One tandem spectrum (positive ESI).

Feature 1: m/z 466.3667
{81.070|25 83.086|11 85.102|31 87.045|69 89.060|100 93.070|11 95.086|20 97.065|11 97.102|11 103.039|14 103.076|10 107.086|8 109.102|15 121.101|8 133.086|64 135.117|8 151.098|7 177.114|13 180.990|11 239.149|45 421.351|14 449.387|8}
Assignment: By mass alone: 135.117 C10H15+, 109.102 C8H13+, 107.086 C8H11+, 103.076 C5H11O2+, 103.039 C4H7O3+, 97.102 C7H13+, 97.065 C6H9O+, 95.086 C7H11+, 93.070 C7H9+, 89.060 C4H9O2+, 87.045 C4H7O2+, 85.102 C6H13+, 83.086 C6H11+, 81.070 C6H9+. Possible markers: 89.060 (polyethylene glycol unit). Retention 5.8 min.

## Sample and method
Listed for the study as a whole: Homo sapiens, environmental samples
MS platform: Orbitrap (Q-Exactive)
Study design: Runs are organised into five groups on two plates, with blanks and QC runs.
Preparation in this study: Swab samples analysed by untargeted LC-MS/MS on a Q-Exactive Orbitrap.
Material: swab
